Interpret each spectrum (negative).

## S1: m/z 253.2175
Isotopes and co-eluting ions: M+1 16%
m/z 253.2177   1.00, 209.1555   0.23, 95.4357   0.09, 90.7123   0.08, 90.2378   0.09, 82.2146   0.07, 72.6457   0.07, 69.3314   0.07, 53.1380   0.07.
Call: Composition C16H29O2-; not identified further. A better scan would help confirm this. RT = 266 s Collision energy 77.

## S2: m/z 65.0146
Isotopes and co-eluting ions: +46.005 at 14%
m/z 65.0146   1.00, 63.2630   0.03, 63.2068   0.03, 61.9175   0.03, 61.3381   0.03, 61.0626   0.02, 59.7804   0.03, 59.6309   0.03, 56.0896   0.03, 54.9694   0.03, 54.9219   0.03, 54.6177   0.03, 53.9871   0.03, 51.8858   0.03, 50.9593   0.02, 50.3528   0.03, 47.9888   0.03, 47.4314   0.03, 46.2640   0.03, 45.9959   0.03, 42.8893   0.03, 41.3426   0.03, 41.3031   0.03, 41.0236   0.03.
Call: Ion C3HN2-, likely [M-H]- of C3H2N2; structure open. RT = 266 s Collision energy 77.

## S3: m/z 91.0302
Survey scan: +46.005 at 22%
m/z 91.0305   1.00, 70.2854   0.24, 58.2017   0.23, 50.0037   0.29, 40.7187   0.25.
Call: Composition C5H3N2-; not identified further. A better scan would help confirm this. RT = 266 s Collision energy 77.

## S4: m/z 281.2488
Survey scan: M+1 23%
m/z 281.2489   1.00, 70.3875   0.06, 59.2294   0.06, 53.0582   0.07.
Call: Composition C18H33O2-; not identified further. A better scan would help confirm this. RT = 266 s Collision energy 77.

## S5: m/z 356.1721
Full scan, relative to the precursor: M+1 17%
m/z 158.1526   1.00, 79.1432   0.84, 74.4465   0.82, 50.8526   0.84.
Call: Ion formula probably C17H26NO7-. A better scan would help confirm this. Some main peaks are unassigned, so the spectrum may be mixed. RT = 265 s Collision energy 77.

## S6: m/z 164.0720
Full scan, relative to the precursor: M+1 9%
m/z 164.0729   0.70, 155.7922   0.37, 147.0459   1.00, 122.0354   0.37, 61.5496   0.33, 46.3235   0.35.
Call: Composition C9H10NO2-; not identified further. A better scan would help confirm this. RT = 267 s Collision energy 77.

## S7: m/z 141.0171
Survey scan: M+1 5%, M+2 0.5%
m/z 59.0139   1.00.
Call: Ion formula probably C4H6NaO4-. This ion alone may not settle the call. RT = 266 s Collision energy 77.

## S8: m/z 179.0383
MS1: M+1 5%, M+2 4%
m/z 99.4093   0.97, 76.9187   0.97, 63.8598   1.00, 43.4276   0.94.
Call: Ion formula probably C6H11O4S-. This ion alone may not settle the call. Some main peaks are unassigned, so the spectrum may be mixed. RT = 265 s Collision energy 77.

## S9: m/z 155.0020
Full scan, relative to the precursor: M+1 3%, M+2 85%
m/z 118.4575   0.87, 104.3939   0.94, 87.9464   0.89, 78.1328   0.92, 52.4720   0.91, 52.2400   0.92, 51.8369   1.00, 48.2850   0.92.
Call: Ion formula probably C3H7O5S-. A better scan would help confirm this. Some main peaks are unassigned, so the spectrum may be mixed. RT = 266 s Collision energy 77.

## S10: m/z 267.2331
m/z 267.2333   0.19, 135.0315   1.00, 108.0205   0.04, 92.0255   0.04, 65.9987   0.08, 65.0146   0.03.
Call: Ion formula probably C17H31O2-. Some main peaks are unassigned, so the spectrum may be mixed. The spectrum may be mixed. RT = 264 s Collision energy 77.

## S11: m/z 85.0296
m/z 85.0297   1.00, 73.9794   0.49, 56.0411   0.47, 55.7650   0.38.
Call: Ion formula probably C4H5O2-. A better scan would help confirm this. Some main peaks are unassigned, so the spectrum may be mixed. RT = 267 s Collision energy 77.

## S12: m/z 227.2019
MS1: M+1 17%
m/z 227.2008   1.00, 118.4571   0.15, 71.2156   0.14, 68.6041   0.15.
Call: Ion formula probably C14H27O2-. A better scan would help confirm this. RT = 267 s Collision energy 77.

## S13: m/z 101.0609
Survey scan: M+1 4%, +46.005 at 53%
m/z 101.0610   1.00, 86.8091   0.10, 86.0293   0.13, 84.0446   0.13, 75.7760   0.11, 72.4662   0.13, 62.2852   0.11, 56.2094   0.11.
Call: Ion formula probably C5H9O2-. A better scan would help confirm this. RT = 268 s Collision energy 77.

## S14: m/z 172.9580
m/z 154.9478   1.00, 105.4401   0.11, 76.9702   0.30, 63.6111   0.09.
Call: Composition C2H5O5S2-; not identified further. A better scan would help confirm this. The spectrum may be mixed. RT = 263 s Collision energy 77.

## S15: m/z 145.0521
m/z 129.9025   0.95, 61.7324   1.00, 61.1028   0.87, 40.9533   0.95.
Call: Composition C7H5N4-; not identified further. A better scan would help confirm this. Some main peaks are unassigned, so the spectrum may be mixed. The spectrum may be mixed. RT = 266 s Collision energy 77.

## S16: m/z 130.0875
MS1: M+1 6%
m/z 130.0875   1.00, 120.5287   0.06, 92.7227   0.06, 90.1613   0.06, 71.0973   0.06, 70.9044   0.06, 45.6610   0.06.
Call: Composition C6H12NO2-; not identified further. A better scan would help confirm this. RT = 265 s Collision energy 77.

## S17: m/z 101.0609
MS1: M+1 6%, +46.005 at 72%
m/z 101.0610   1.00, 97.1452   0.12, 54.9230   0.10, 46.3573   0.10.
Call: Ion formula probably C5H9O2-. A better scan would help confirm this. RT = 265 s Collision energy 77.

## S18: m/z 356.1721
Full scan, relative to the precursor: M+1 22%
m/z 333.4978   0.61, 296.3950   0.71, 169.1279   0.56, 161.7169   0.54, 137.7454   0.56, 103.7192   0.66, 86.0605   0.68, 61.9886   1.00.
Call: Ion formula probably C17H26NO7-. A better scan would help confirm this. Some main peaks are unassigned, so the spectrum may be mixed. RT = 268 s Collision energy 77.

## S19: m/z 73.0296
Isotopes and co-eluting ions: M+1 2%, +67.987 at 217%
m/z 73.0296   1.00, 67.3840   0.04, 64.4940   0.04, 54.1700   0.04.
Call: Ion formula probably C3H5O2-. A better scan would help confirm this. RT = 265 s Collision energy 77.

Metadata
Organism or sample type: Escherichia coli
Instrument: Thermo Orbitrap Exploris 240
Material: bacterial cell pellet
Time: 4 h
Treatment: untreated growth control
Strain: clinical isolate
Title: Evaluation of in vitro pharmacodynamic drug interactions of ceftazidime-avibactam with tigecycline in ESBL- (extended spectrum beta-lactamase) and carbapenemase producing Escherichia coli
